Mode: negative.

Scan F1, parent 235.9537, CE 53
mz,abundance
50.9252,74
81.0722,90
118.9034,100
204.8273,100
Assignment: Reads as inorganic or metal-containing ion. (p = 0.65). It comes off at 10.8 min.

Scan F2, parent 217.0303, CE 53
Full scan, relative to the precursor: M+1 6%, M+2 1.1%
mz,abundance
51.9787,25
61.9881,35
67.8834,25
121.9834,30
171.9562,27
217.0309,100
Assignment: Reads as inorganic or metal-containing ion. (p = 0.65). It comes off at 9.3 min.

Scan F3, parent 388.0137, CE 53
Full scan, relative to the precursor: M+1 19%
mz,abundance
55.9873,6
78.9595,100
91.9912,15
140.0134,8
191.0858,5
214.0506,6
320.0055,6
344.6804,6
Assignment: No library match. Ranked ion formulas (unconfirmed): C9H16N3O8P2S- (75% of fragment height). It comes off at 12.8 min.

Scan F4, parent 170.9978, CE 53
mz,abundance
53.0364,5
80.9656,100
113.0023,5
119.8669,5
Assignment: Reads as inorganic or metal-containing ion. (p = 0.65). It comes off at 10.1 min.

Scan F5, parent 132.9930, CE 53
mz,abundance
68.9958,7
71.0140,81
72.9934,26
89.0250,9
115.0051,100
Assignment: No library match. No formula scored well. The spectrum may be mixed. It comes off at 10.7 min.

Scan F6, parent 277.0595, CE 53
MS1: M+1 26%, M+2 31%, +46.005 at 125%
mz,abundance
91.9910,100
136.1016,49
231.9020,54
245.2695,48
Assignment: [M+Cl]- of C10H14N2O5; a weak lead is Thymidine, Cc1cn(C2CC(O)C(CO)O2)c(=O)[nH]c1=O or something close to it. (p = 0.52). It comes off at 1.9 min.
Ranked candidates for C10H14N2O5 [M+Cl]-: Thymidine, Cc1cn(C2CC(O)C(CO)O2)c(=O)[nH]c1=O, p=48%; something else, p=52%
Annotated peaks: 91.9910 C2H3ClNO-; 136.1016 C8H12N2-•

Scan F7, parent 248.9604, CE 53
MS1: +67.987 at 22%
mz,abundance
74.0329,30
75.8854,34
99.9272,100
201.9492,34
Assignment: Reads as inorganic or metal-containing ion. (p = 0.65). It comes off at 14.0 min.

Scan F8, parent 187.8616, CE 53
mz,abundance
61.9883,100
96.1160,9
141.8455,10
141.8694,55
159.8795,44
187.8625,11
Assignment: Reads as inorganic or metal-containing ion. This scan alone may not settle the call. (p = 0.65). It comes off at 14.1 min.

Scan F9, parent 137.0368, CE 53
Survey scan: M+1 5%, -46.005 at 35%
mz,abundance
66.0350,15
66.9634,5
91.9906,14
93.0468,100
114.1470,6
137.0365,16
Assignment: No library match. No formula scored well. Mass differences fit CO2 to 93.0468. It comes off at 1.7 min.

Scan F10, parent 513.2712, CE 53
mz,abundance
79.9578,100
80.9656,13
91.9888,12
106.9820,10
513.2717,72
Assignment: Ion C26H42NO7S-, likely [M-H]- of C26H43NO7S; structure open. Likely class: Steroids and steroid derivatives. What was isolated is the M+1 isotope of that ion. (p = 0.83). It comes off at 4.4 min.

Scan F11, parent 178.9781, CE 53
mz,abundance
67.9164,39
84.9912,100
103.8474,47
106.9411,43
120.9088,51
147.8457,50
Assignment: Reads as inorganic or metal-containing ion. (p = 0.65). It comes off at 5.9 min.

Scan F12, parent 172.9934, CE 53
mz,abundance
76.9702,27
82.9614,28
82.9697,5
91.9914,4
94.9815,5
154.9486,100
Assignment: Reads as inorganic or metal-containing ion. (p = 0.80) The spectrum may be mixed. It comes off at 10.7 min.

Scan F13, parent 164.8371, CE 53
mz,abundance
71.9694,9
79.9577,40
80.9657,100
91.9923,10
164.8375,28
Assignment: Reads as inorganic or metal-containing ion. (p = 0.65). It comes off at 3.3 min.

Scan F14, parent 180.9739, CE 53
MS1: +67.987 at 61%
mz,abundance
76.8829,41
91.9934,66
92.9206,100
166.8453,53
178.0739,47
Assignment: Reads as inorganic or metal-containing ion. (p = 0.65). It comes off at 24.6 min.

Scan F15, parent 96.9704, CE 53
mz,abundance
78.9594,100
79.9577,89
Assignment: Reads as inorganic or metal-containing ion. (p = 0.65) The spectrum may be mixed. It comes off at 15.4 min.

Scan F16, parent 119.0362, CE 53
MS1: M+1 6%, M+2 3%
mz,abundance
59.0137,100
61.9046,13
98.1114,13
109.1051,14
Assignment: Ion formula probably C5H3N4-. Much of the strong signal is not assigned to this ion. It comes off at 9.3 min.

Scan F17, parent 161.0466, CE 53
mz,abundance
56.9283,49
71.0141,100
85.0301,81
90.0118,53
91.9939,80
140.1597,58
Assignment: Ion formula probably C6H9O5-. (p = 0.72) The spectrum may be mixed. It comes off at 9.3 min.
Annotated peaks: 71.0141 C3H3O2- (loss of C3H6O3); 85.0301 C4H5O2- (loss of C2H4O3)

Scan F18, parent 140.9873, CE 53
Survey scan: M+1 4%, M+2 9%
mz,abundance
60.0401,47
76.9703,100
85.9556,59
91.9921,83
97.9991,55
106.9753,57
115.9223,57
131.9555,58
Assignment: Reads as inorganic or metal-containing ion. (p = 0.65). It comes off at 9.4 min.

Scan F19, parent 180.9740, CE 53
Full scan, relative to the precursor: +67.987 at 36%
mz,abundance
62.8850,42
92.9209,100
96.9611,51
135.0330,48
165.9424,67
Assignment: Reads as inorganic or metal-containing ion. (p = 0.65). It comes off at 15.3 min.

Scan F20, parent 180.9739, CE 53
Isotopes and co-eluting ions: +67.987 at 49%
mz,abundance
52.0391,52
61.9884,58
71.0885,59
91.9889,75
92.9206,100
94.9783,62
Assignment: Reads as inorganic or metal-containing ion. This scan alone may not settle the call. (p = 0.72). It comes off at 20.3 min.

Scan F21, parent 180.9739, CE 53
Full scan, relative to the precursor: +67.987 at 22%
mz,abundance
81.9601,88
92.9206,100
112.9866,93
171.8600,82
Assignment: Reads as inorganic or metal-containing ion. (p = 0.65). It comes off at 24.0 min.

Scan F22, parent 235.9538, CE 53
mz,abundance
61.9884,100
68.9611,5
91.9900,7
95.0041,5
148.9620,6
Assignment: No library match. Ranked ion formulas (unconfirmed): C5H3ClN3O4S- (64% of fragment height). It comes off at 24.3 min.

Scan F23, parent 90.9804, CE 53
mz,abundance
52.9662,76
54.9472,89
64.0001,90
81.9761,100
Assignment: Reads as inorganic or metal-containing ion. (p = 0.65) The spectrum may be mixed. It comes off at 24.8 min.

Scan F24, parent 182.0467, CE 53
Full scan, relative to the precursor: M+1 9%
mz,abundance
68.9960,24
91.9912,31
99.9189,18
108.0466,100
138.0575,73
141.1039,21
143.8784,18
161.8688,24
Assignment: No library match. No formula scored well. Mass differences fit CO2 to 138.0575, C2H2O3 to 108.0466. It comes off at 2.7 min.

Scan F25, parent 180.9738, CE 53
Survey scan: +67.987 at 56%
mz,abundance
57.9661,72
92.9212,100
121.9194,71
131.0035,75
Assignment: Reads as inorganic or metal-containing ion. (p = 0.65). It comes off at 18.6 min.

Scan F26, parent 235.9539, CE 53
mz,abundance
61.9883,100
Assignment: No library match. Ranked ion formulas (unconfirmed): C5H3ClN3O4S- (62% of fragment height). It comes off at 12.5 min.

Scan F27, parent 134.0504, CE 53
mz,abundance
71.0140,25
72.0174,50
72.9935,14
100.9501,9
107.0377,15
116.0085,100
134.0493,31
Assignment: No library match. No formula scored well. The spectrum may be mixed. It comes off at 11.6 min.

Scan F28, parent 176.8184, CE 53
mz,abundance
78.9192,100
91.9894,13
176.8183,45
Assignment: Reads as inorganic or metal-containing ion. (p = 0.65). It comes off at 7.3 min.

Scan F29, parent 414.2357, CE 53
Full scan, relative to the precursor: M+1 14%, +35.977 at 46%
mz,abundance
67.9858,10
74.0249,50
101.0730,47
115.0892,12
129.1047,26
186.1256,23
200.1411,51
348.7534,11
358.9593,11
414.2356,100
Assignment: Ion C18H32N5O6-, likely [M-H]- of C18H33N5O6; structure open. (p = 0.90). It comes off at 9.0 min.
Ranked candidates for C18H33N5O6 [M-H]-: CCC(C)C(N)C(=O)NCC(=O)NC(C(=O)NC(C)C(=O)NCC(=O)O)C(C)C, p=14%; CC(NC(=O)C(N)C(C)C)C(=O)NC(C(=O)NC(C)C(=O)NCC(=O)O)C(C)C, p=7%; CC(C)CC(N)C(=O)NCC(=O)NC(C(=O)NC(C)C(=O)NCC(=O)O)C(C)C (in silico), p=3%; something else, p=76%
Annotated peaks: 74.0249 C2H4NO2-; 101.0730 C4H9N2O-; 186.1256 C8H16N3O2-; 200.1411 C9H18N3O2-; 414.2356 C18H32N5O6- precursor

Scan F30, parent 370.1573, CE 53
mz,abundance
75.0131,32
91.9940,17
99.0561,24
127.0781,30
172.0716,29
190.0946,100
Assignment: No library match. No formula scored well. Mass differences fit C6H12O6 to 190.0946. It comes off at 9.9 min.

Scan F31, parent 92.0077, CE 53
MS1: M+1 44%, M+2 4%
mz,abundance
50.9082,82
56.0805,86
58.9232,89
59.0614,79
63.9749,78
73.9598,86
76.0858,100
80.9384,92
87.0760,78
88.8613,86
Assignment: Reads as inorganic or metal-containing ion. (p = 0.65). It comes off at 0.5 min.

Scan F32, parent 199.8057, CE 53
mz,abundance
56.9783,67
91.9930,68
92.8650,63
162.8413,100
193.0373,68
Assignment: Reads as inorganic or metal-containing ion. (p = 0.65). It comes off at 0.8 min.

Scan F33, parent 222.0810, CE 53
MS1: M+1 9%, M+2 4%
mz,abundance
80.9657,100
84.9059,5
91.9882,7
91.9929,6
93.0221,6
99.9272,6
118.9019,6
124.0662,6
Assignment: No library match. Ranked ion formulas (unconfirmed): C8H16NO4S- (46% of fragment height). It comes off at 9.8 min.

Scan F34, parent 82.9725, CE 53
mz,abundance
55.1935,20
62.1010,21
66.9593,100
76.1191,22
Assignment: Reads as inorganic or metal-containing ion. This scan alone may not settle the call. (p = 0.78). It comes off at 10.5 min.

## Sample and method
MS platform: Thermo Q Exactive Orbitrap
Run type: pooled QC
Sample metadata: chromatography: HILIC; Merck SeQuant ZIC-HILIC (150 x 2.1 mm, 5 µm); material: Duodenum; sample source: Quality Control; treatment group: Quality Control
Title: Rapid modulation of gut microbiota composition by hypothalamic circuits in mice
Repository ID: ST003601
